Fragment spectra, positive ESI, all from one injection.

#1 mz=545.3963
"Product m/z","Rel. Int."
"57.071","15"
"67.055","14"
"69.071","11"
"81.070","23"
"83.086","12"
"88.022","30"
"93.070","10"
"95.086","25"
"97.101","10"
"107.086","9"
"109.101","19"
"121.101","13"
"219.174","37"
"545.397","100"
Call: Fragments with one fitting formula: 121.101 C9H13+, 109.101 C8H13+, 107.086 C8H11+, 97.101 C7H13+, 95.086 C7H11+, 93.070 C7H9+, 83.086 C6H11+, 81.070 C6H9+. RT 3611 s.

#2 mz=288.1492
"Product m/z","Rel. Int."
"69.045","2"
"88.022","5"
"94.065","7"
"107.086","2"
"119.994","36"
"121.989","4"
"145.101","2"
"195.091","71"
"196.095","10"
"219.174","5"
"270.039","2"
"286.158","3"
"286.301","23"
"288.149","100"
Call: Tentatively Triphenylguanidine, c1ccc(N=C(Nc2ccccc2)Nc2ccccc2)cc1 or a related isomer (C19H17N3, [M+H]+). (p = 0.57). RT 3616 s.
Structure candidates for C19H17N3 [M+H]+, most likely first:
- Triphenylguanidine, c1ccc(N=C(Nc2ccccc2)Nc2ccccc2)cc1 47%
- C.I. Basic Red 9, N=C1C=CC(=C(c2ccc(N)cc2)c2ccc(N)cc2)C=C1 3%
- something else 50%
Peak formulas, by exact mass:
- 94.065 C6H8N+
- 195.091 C13H11N2+
- 288.149 C19H18N3+ precursor

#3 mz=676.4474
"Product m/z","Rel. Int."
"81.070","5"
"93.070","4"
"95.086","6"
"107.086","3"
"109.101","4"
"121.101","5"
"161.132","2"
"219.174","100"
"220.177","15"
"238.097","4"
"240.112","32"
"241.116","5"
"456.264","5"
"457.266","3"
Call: Fragments with one fitting formula: 121.101 C9H13+, 95.086 C7H11+. RT 3609 s.

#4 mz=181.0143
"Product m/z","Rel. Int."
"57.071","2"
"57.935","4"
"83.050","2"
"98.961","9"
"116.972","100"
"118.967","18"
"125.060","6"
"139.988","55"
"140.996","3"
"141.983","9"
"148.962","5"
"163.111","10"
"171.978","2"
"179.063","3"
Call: Likely inorganic or metal-containing ion. (p = 0.80). RT 3611 s.

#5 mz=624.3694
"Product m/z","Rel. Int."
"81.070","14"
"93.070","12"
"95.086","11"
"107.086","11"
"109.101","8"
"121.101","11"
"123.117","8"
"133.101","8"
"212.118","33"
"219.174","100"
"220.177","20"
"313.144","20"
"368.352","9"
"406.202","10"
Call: Fragments with one fitting formula: 133.101 C10H13+, 123.117 C9H15+, 121.101 C9H13+, 109.101 C8H13+, 107.086 C8H11+, 95.086 C7H11+, 93.070 C7H9+, 81.070 C6H9+. RT 3614 s.

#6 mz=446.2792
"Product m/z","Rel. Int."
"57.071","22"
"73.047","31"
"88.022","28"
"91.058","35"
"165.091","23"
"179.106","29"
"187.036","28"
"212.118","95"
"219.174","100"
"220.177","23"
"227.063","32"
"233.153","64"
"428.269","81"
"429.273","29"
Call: Losses from the precursor: H2O to 428.269. RT 3609 s.

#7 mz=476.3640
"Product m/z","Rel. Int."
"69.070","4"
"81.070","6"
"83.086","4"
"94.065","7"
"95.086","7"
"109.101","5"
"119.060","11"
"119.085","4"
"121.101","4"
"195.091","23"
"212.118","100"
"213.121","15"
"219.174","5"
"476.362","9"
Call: Best ion formula, uncertain: C31H46N3O+. (p = 0.58). RT 3615 s.
Peak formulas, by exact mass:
- 81.070 C6H9+
- 94.065 C6H8N+
- 95.086 C7H11+
- 109.101 C8H13+
- 119.060 C7H7N2+
- 121.101 C9H13+
- 195.091 C13H11N2+
- 212.118 C13H14N3+
- 219.174 C15H23O+
- 476.362 C31H46N3O+ precursor

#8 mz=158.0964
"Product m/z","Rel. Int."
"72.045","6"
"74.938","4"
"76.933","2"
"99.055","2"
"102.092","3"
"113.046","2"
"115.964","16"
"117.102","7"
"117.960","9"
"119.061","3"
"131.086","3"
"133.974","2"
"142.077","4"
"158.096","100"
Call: Best ion formula, uncertain: C11H12N+. This spectrum alone may not be enough to confirm it. RT 3617 s.

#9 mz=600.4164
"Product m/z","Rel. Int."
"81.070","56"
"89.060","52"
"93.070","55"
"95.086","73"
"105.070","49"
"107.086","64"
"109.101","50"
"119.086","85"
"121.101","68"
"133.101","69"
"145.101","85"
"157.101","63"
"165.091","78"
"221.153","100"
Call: Fragments with one fitting formula: 157.101 C12H13+, 145.101 C11H13+, 133.101 C10H13+, 121.101 C9H13+, 119.086 C9H11+, 109.101 C8H13+, 107.086 C8H11+, 105.070 C8H9+, 95.086 C7H11+, 93.070 C7H9+, 89.060 C4H9O2+, 81.070 C6H9+. Possible markers: 89.060 (polyethylene glycol unit). RT 3611 s.

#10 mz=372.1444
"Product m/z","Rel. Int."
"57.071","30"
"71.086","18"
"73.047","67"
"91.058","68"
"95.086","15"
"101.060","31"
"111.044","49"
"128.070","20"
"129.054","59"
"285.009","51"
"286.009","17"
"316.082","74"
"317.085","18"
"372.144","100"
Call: Losses from the precursor: C4H8 to 316.082. Fragments with one fitting formula: 129.054 C6H9O3+, 128.070 C6H10NO2+, 111.044 C6H7O2+, 101.060 C5H9O2+, 95.086 C7H11+, 71.086 C5H11+. RT 3607 s.

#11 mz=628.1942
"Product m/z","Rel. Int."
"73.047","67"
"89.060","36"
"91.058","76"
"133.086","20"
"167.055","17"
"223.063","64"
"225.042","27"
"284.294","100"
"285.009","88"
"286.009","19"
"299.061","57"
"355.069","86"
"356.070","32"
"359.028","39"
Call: Likely siloxane background ion. (p = 0.95). RT 3609 s.

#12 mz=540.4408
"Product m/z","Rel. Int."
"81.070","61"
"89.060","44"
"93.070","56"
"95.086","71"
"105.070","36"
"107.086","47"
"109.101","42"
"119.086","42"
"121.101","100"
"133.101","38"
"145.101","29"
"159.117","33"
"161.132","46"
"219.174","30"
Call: Fragments with one fitting formula: 161.132 C12H17+, 159.117 C12H15+, 145.101 C11H13+, 133.101 C10H13+, 121.101 C9H13+, 119.086 C9H11+, 109.101 C8H13+, 107.086 C8H11+, 105.070 C8H9+, 95.086 C7H11+, 93.070 C7H9+, 89.060 C4H9O2+, 81.070 C6H9+. Possible markers: 89.060 (polyethylene glycol unit). RT 3617 s.

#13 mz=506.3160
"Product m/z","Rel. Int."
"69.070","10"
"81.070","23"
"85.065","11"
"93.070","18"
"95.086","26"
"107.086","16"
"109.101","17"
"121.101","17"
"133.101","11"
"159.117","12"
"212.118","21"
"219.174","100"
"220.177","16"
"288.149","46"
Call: Fragments with one fitting formula: 159.117 C12H15+, 133.101 C10H13+, 121.101 C9H13+, 109.101 C8H13+, 107.086 C8H11+, 95.086 C7H11+, 93.070 C7H9+, 85.065 C5H9O+, 81.070 C6H9+. RT 3613 s.

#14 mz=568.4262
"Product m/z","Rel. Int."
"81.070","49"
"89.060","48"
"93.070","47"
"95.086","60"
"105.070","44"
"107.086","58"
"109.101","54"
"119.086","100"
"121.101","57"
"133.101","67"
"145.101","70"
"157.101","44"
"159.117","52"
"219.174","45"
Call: Fragments with one fitting formula: 159.117 C12H15+, 157.101 C12H13+, 145.101 C11H13+, 133.101 C10H13+, 121.101 C9H13+, 119.086 C9H11+, 109.101 C8H13+, 107.086 C8H11+, 105.070 C8H9+, 95.086 C7H11+, 93.070 C7H9+, 89.060 C4H9O2+, 81.070 C6H9+. Possible markers: 89.060 (polyethylene glycol unit). RT 3611 s.

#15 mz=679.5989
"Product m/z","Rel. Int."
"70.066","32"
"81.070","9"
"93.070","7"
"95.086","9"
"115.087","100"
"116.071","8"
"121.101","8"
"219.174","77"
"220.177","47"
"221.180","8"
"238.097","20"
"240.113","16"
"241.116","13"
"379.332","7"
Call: Tentatively CCCCCCCCC=CCCCCCCCC(=O)OC(CCCCCCCCC)CCCCCCCC(=O)NC(CCCN)C(=O)O or a related isomer (C41H78N2O5, [M+H]+). Class: Carboxylic acids and derivatives. (p = 0.52). RT 3610 s.
Peak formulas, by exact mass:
- 70.066 C4H8N+
- 81.070 C6H9+
- 93.070 C7H9+
- 95.086 C7H11+
- 115.087 C5H11N2O+
- 116.071 C5H10NO2+
- 121.101 C9H13+
- 219.174 C15H23O+
- 379.332 C23H43N2O2+

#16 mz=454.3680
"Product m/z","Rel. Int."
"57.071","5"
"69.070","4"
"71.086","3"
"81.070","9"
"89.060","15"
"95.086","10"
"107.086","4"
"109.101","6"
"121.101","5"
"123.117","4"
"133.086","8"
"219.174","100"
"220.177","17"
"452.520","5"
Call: Best ion formula, uncertain: C30H48NO2+. (p = 0.51). RT 3612 s.
Peak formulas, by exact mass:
- 57.071 C4H9+
- 69.070 C5H9+
- 81.070 C6H9+
- 95.086 C7H11+
- 109.101 C8H13+
- 121.101 C9H13+
- 219.174 C15H23O+

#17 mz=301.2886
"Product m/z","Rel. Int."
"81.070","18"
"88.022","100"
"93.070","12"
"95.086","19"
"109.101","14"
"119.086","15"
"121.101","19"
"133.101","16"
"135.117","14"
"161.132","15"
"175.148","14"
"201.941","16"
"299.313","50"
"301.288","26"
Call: The ion is C22H37+. This ion alone may not settle the call. (p = 0.96). RT 3614 s.
Peak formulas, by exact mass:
- 81.070 C6H9+
- 93.070 C7H9+
- 95.086 C7H11+
- 109.101 C8H13+
- 119.086 C9H11+
- 121.101 C9H13+
- 133.101 C10H13+
- 135.117 C10H15+
- 161.132 C12H17+
- 175.148 C13H19+
- 301.288 C22H37+ precursor

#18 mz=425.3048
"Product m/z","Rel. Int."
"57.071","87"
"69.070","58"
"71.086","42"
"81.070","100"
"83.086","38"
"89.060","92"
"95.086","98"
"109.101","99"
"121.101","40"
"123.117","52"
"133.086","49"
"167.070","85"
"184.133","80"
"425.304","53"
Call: Best ion formula, uncertain: C28H41O3+. (p = 0.83). RT 3605 s.
Peak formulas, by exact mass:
- 57.071 C4H9+
- 69.070 C5H9+
- 71.086 C5H11+
- 81.070 C6H9+
- 83.086 C6H11+
- 95.086 C7H11+
- 109.101 C8H13+
- 121.101 C9H13+
- 123.117 C9H15+
- 167.070 C9H11O3+
- 425.304 C28H41O3+ precursor

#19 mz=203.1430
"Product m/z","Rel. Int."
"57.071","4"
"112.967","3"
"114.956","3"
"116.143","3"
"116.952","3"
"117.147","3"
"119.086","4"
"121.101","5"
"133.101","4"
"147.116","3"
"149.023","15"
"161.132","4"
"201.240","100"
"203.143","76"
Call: Best ion formula, uncertain: C14H19O+. Some main peaks are unassigned, so the spectrum may be mixed. RT 3605 s.

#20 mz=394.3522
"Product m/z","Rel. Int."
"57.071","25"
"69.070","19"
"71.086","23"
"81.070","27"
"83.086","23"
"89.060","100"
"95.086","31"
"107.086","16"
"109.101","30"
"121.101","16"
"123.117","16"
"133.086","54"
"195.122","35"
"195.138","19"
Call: Fragments with one fitting formula: 133.086 C6H13O3+, 123.117 C9H15+, 121.101 C9H13+, 109.101 C8H13+, 107.086 C8H11+, 95.086 C7H11+, 89.060 C4H9O2+, 83.086 C6H11+, 81.070 C6H9+, 71.086 C5H11+, 69.070 C5H9+. Possible markers: 133.086 (polyethylene glycol unit), 89.060 (polyethylene glycol unit). RT 3615 s.

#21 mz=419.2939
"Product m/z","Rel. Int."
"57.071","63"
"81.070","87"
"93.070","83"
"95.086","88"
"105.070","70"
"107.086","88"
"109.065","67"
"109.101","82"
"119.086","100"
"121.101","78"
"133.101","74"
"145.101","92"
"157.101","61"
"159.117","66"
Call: Best ion formula, uncertain: C29H39O2+. (p = 0.78). RT 3605 s.
Peak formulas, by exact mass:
- 57.071 C4H9+
- 81.070 C6H9+
- 93.070 C7H9+
- 95.086 C7H11+
- 105.070 C8H9+
- 107.086 C8H11+
- 109.065 C7H9O+
- 109.101 C8H13+
- 119.086 C9H11+
- 121.101 C9H13+
- 133.101 C10H13+
- 145.101 C11H13+
- 157.101 C12H13+
- 159.117 C12H15+

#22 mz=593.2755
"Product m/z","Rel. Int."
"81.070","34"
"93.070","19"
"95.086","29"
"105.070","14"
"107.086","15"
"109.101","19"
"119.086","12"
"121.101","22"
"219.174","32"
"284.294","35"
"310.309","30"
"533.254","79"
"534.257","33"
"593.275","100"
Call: Losses from the precursor: C2H4O2 to 533.254. Fragments with one fitting formula: 121.101 C9H13+, 119.086 C9H11+, 109.101 C8H13+, 107.086 C8H11+, 105.070 C8H9+, 95.086 C7H11+, 93.070 C7H9+, 81.070 C6H9+. RT 3609 s.

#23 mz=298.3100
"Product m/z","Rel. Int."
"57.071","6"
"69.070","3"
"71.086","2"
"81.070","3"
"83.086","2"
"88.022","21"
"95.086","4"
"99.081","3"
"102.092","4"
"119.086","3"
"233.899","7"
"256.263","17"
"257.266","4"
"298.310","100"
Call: Best ion formula, uncertain: C19H40NO+. (p = 0.58). RT 3608 s.
Structure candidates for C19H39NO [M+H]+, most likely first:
- Hexadecanoic acid propylamide, CCCCCCCCCCCCCCCC(=O)NCCC 10%
- Palmitoylisopropylamide, CCCCCCCCCCCCCCCC(=O)NC(C)C 4%
- something else 86%
Peak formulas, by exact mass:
- 57.071 C4H9+
- 69.070 C5H9+
- 71.086 C5H11+
- 81.070 C6H9+
- 83.086 C6H11+
- 95.086 C7H11+
- 99.081 C6H11O+
- 102.092 C5H12NO+
- 256.263 C16H34NO+
- 298.310 C19H40NO+ precursor

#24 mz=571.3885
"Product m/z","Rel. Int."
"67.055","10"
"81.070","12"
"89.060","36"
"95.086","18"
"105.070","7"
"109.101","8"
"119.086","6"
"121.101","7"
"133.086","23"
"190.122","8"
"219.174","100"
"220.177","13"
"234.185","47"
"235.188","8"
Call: Fragments with one fitting formula: 133.086 C6H13O3+, 121.101 C9H13+, 119.086 C9H11+, 109.101 C8H13+, 105.070 C8H9+, 95.086 C7H11+, 89.060 C4H9O2+, 81.070 C6H9+, 67.055 C5H7+. Possible markers: 133.086 (polyethylene glycol unit), 89.060 (polyethylene glycol unit). RT 3609 s.

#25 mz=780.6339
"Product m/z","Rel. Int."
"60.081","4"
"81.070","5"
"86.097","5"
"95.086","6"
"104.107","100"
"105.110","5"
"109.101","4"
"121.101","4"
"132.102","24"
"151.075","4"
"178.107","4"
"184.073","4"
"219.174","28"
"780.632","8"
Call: Best ion formula, uncertain: C46H86NO8+. RT 3611 s.
Peak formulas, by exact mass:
- 60.081 C3H10N+
- 81.070 C6H9+
- 86.097 C5H12N+
- 95.086 C7H11+
- 104.107 C5H14NO+
- 132.102 C6H14NO2+
- 151.075 C9H11O2+
- 178.107 C7H16NO4+
- 219.174 C15H23O+
- 780.632 C46H86NO8+ precursor

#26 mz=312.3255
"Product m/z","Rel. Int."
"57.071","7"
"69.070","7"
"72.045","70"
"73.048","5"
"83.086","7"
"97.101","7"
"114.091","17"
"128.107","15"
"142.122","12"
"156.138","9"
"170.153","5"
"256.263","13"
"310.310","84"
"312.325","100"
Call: Best ion formula, uncertain: C20H42NO+. (p = 0.55). RT 3606 s.
Peak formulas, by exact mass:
- 57.071 C4H9+
- 69.070 C5H9+
- 72.045 C3H6NO+
- 83.086 C6H11+
- 97.101 C7H13+
- 114.091 C6H12NO+
- 128.107 C7H14NO+
- 142.122 C8H16NO+
- 156.138 C9H18NO+
- 170.153 C10H20NO+
- 256.263 C16H34NO+
- 312.325 C20H42NO+ precursor

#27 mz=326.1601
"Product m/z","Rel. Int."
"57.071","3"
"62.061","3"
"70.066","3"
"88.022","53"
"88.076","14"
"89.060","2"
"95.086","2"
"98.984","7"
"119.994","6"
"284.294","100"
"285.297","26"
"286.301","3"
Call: C17H28NOS2+; most likely C17H27NOS2 as [M+H]+. No structure assigned. Some main peaks are unassigned, so the spectrum may be mixed. RT 3606 s.

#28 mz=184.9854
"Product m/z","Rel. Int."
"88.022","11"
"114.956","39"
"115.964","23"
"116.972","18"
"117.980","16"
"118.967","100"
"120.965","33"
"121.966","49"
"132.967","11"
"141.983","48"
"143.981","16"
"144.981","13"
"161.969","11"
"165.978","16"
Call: Likely inorganic or metal-containing ion. (p = 0.80). RT 3606 s.

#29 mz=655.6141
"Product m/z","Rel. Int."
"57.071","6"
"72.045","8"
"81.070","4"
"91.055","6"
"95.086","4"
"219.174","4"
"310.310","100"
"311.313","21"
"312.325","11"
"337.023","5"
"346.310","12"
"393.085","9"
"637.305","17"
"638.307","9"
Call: Fragments with one fitting formula: 91.055 C7H7+, 72.045 C3H6NO+. RT 3606 s.

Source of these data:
Source: Nelumbo nucifera
Mass spectrometer: Q Exactive
Study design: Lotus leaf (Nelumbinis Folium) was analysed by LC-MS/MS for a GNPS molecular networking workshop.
Material: leaf
Method: Q Exactive
Dataset: Workshop molecular network
